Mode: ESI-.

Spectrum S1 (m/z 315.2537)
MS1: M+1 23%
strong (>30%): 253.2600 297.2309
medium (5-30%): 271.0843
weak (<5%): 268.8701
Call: Composition C18H35O4-; not identified further. This scan alone may not settle the call. Some main peaks are unassigned, so the spectrum may be mixed. Observed at 5873 s. Collision energy 35.

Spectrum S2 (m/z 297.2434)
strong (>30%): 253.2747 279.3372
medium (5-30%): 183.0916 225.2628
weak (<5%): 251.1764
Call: Best ion formula, uncertain: C18H33O3-. This scan alone may not settle the call. Some main peaks are unassigned, so the spectrum may be mixed. Observed at 5875 s. Collision energy 35.

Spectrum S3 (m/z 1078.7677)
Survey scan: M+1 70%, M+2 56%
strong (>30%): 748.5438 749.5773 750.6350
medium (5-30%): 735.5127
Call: A weak lead: PS 53:5, C59H106NO10P, [M+CH3COO]-. Observed at 5877 s. Collision energy 35.
Annotated peaks: 748.5438 C44H77O7P-•

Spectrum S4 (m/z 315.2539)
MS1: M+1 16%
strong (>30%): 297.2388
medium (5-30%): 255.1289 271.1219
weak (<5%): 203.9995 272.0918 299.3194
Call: C18H35O4-; most likely C18H36O4 as [M-H]-. No structure assigned. Observed at 5879 s. Collision energy 35.

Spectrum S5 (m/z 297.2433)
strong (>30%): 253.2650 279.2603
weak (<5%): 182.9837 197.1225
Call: Best ion formula, uncertain: C18H33O3-. Some main peaks are unassigned, so the spectrum may be mixed. Observed at 5884 s. Collision energy 35.

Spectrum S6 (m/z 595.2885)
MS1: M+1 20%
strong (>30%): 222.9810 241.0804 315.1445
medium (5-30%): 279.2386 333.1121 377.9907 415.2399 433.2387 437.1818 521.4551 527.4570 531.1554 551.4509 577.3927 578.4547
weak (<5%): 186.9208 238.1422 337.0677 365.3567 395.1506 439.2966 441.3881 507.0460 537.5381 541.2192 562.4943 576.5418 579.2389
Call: C27H48O12P-; most likely C26H47O10P as [M+HCOO]-. No structure assigned. Observed at 5894 s. Collision energy 35.
Annotated peaks: 315.1445 C15H23O7- | 333.1121 C14H22O7P- | 415.2399 C25H36O3P-

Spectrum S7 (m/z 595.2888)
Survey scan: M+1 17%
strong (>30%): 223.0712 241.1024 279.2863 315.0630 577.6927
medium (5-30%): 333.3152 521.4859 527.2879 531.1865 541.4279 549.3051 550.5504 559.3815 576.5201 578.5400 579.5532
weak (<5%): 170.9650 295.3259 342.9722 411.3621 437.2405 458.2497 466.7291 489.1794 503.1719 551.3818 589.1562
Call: Best ion formula, uncertain: C27H48O12P-. This scan alone may not settle the call. Observed at 5896 s. Collision energy 35.

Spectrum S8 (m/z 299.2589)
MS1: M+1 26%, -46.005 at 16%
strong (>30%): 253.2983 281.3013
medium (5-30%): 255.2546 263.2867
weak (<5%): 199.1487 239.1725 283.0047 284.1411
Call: Best ion formula, uncertain: C18H35O3-. Some main peaks are unassigned, so the spectrum may be mixed. Observed at 5899 s. Collision energy 35.

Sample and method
Listed for the study as a whole: Petroselinum crispum, blank sample
Mass spectrometer: LTQ-FT (Thermo Fisher Scientific)
Run details: cultivar: Paramount; organism: Petroselinum crispum; tissue: root; treatment: cultivation shelf grown, 15N labeled
Study: LC-MS analysis of parsley
